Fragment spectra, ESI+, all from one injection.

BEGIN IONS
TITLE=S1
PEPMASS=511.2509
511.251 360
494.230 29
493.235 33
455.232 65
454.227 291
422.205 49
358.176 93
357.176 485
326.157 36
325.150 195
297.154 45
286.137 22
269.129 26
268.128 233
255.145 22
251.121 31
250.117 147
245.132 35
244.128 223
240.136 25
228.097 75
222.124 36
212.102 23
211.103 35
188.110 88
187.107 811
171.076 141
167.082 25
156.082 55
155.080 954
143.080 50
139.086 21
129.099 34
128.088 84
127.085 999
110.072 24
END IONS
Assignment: Tentatively CC(NC(=O)C1CCCN1C(=O)CNC(=O)C1CC(O)CN1C(=O)C1CCCN1C(=O)CN)C(=O)O or a related isomer (C22H34N6O8, [M+H]+). Class: Polypeptides. It comes off at 1.8 min.
Assigned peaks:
- 127.085 C6H11N2O+
- 143.080 C6H11N2O2+
- 155.080 C7H11N2O2+
- 171.076 C7H11N2O3+
- 187.107 C8H15N2O3+
- 228.097 C9H14N3O4+
- 244.128 C10H18N3O4+
- 250.117 C12H16N3O3+
- 268.128 C12H18N3O4+
- 357.176 C15H25N4O6+
- 454.227 C20H32N5O7+ (loss of C2H3NO)
- 511.251 C22H35N6O8+ (precursor)
Structure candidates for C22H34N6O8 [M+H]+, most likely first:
- CC(NC(=O)C1CCCN1C(=O)CNC(=O)C1CC(O)CN1C(=O)C1CCCN1C(=O)CN)C(=O)O, p=0.57
- other, p=0.43

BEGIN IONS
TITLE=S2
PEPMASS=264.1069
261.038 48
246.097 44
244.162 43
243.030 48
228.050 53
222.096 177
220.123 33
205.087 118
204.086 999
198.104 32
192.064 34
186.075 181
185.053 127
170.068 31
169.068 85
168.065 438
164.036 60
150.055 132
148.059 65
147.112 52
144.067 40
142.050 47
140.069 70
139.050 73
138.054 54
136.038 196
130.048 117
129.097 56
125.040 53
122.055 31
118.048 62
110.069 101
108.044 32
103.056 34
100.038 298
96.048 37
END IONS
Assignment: Ion C10H18NO7+, likely [M+H]+ of C10H17NO7; structure open. A better scan would help confirm this. It comes off at 1.4 min.
Assigned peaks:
- 100.038 C4H6NO2+
- 136.038 C7H6NO2+
- 138.054 C7H8NO2+
- 140.069 C7H10NO2+
- 148.059 C5H10NO4+
- 168.065 C8H10NO3+ (loss of C2H8O4)
- 186.075 C8H12NO4+ (loss of C2H6O3)
- 204.086 C8H14NO5+ (loss of C2H4O2)
- 222.096 C8H16NO6+ (loss of C2H2O)

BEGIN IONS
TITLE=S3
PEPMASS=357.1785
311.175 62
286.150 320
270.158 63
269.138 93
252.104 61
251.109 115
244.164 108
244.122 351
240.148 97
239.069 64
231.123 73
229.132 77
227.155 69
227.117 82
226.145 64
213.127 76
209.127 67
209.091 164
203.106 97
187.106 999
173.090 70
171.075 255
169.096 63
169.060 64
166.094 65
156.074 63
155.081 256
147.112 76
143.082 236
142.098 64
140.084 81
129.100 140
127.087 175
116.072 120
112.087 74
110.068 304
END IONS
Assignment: Low-mass fragments fit 171.075 C7H11N2O3+, 169.060 C7H9N2O3+, 155.081 C7H11N2O2+, 147.112 C6H15N2O2+. It comes off at 1.5 min.

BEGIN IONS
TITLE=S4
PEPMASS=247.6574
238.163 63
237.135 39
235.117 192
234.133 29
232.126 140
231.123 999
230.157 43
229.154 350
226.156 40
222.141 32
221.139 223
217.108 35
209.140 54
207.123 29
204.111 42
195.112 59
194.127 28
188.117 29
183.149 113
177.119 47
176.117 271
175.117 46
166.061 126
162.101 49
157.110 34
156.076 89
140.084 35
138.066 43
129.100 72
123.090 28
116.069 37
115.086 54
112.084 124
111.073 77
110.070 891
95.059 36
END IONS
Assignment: No annotation. It comes off at 1.1 min.

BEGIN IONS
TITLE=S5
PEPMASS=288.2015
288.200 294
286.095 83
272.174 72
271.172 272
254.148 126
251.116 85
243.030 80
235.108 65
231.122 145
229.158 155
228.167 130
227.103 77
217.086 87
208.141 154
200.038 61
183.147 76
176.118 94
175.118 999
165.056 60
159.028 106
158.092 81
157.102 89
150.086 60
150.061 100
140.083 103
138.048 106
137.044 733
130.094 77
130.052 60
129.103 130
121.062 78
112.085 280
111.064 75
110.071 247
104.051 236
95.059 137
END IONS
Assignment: Ion C12H26N5O3+, likely [M+H]+ of C12H25N5O3; structure open. Class: Carboxylic acids and derivatives. A better scan would help confirm this. It comes off at 1.4 min.
Assigned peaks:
- 95.059 C5H7N2+
- 110.071 C5H8N3+
- 112.085 C5H10N3+
- 137.044 C5H5N4O+
- 150.086 C4H12N3O3+
- 158.092 C6H12N3O2+
- 175.118 C6H15N4O2+
- 288.200 C12H26N5O3+ (precursor)

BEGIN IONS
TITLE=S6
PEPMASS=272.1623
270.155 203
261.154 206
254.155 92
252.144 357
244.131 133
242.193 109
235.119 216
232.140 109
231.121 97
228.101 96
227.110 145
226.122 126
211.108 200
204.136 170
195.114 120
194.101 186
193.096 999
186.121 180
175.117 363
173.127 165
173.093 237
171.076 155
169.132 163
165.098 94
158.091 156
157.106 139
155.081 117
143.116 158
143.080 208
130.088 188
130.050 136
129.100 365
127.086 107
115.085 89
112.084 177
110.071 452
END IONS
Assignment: Neutral losses: C2H4 to 244.131. Low-mass fragments fit 110.071 C5H8N3+. Possible markers: 110.071 (histidine immonium). It comes off at 1.6 min.

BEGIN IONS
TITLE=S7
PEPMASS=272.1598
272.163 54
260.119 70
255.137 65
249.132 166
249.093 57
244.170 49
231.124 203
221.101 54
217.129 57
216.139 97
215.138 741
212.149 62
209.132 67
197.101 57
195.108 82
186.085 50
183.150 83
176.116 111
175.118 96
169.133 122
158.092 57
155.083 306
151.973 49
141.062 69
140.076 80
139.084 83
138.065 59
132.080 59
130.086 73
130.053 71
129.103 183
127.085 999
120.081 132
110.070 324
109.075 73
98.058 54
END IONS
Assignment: Ion C12H22N3O4+, likely [M+H]+ of C12H21N3O4; structure open. It comes off at 1.9 min.
Assigned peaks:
- 109.075 C6H9N2+
- 110.070 C5H8N3+
- 127.085 C6H11N2O+
- 130.086 C6H12NO2+
- 132.080 C9H10N+
- 138.065 C6H8N3O+
- 158.092 C6H12N3O2+
- 169.133 C9H17N2O+
- 176.116 C10H14N3+ (loss of C2H8O4)
- 186.085 C7H12N3O3+ (loss of C5H10O)
- 215.138 C10H19N2O3+ (loss of C2H3NO)
Structure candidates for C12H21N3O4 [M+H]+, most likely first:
- Gly-Pro-Val, CC(C)C(NC(=O)C1CCCN1C(=O)CN)C(=O)O, p=0.29
- other, p=0.71

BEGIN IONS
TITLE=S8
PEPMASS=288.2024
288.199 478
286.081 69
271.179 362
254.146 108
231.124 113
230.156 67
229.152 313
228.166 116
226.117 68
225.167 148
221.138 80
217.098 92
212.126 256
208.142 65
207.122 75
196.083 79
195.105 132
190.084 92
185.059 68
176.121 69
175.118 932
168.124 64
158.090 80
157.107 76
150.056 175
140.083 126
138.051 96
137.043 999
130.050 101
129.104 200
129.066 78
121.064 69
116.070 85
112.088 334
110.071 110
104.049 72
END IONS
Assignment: Ion formula probably C12H26N5O3+. A better scan would help confirm this. It comes off at 1.5 min.

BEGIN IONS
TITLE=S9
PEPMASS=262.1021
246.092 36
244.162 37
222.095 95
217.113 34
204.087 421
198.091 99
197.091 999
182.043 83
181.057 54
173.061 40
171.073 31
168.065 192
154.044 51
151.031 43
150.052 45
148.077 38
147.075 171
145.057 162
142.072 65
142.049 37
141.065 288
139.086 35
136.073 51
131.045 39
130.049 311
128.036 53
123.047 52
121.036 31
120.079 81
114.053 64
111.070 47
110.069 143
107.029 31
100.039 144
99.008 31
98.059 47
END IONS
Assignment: Ion C9H16N3O6+, likely [M+H]+ of C9H15N3O6; structure open. It comes off at 1.5 min.

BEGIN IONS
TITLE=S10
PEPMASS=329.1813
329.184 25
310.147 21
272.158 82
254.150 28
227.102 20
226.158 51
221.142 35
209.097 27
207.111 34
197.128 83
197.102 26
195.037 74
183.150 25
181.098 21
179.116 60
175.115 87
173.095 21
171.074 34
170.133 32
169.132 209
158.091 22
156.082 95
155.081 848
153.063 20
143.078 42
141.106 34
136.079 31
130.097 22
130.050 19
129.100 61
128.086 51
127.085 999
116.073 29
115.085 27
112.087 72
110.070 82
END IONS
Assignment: Ion formula probably C14H25N4O5+. This ion alone may not settle the call. It comes off at 1.8 min.
Assigned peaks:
- 110.070 C5H8N3+
- 112.087 C5H10N3+
- 155.081 C7H11N2O2+
- 169.132 C9H17N2O+
- 197.128 C10H17N2O2+
- 272.158 C12H22N3O4+ (loss of C2H3NO)

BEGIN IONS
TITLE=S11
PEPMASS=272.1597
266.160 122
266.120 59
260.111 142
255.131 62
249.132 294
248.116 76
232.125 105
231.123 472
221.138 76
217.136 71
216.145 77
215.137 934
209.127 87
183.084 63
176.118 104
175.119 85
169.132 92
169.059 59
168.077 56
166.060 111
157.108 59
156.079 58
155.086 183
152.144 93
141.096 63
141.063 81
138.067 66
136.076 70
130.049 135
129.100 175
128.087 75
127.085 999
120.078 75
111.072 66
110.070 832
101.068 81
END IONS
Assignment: Ion C12H22N3O4+, likely [M+H]+ of C12H21N3O4; structure open. It comes off at 1.9 min.
Assigned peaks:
- 110.070 C5H8N3+
- 127.085 C6H11N2O+
- 130.049 C5H8NO3+
- 136.076 C8H10NO+
- 156.079 C11H10N+
- 169.132 C9H17N2O+
- 176.118 C10H14N3+ (loss of C2H8O4)
- 209.127 C11H17N2O2+ (loss of CH5NO2)
- 215.137 C10H19N2O3+ (loss of C2H3NO)
Structure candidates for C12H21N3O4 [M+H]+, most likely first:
- Gly-Pro-Val, CC(C)C(NC(=O)C1CCCN1C(=O)CN)C(=O)O, p=0.29
- other, p=0.71

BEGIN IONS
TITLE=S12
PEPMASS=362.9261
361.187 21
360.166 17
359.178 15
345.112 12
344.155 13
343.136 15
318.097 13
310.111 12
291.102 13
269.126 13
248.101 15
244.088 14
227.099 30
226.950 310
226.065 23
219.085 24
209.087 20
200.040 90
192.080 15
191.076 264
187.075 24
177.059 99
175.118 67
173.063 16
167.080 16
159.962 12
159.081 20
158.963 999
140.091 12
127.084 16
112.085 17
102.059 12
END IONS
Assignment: Reads as salt cluster ion (C5HO6F6Na4+). It comes off at 0.9 min.

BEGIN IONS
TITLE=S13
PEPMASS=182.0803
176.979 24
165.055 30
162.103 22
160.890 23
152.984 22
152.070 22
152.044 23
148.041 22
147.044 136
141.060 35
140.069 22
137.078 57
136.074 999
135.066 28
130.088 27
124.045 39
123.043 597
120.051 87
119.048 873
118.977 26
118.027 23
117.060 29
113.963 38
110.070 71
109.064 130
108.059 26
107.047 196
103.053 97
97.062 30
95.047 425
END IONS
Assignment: Neutral losses: H2O + NH3 to 147.044, CH2O2 to 136.074, C2H5NO2 to 107.047. Low-mass fragments fit 123.043 C7H7O2+, 110.070 C5H8N3+, 103.053 C8H7+. It comes off at 1.4 min.

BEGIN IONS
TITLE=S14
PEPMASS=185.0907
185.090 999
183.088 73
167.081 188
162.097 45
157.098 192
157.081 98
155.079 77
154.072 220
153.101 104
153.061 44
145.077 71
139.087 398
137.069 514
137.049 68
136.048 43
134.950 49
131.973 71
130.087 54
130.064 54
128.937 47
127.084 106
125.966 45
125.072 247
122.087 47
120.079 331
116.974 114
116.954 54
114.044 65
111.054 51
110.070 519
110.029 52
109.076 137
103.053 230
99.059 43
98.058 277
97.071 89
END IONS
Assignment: Ion formula C8H13N2O3+; adduct and structure open. A better scan would help confirm this. It comes off at 1.9 min.

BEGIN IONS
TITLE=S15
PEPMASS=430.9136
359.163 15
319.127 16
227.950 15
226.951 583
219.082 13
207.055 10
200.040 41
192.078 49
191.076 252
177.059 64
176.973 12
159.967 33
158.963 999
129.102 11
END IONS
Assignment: Reads as salt cluster ion (C6O6F9Na4+). It comes off at 0.9 min.

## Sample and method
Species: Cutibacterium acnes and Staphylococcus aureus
Mass spectrometer: maXis
Setting: anaerobic culture
Method: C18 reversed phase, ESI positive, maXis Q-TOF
Material: culture supernatant XAD16 extract
Treatment: coculture
Medium: BHI liquid medium
Strain: KPA171202 and JE2
Study: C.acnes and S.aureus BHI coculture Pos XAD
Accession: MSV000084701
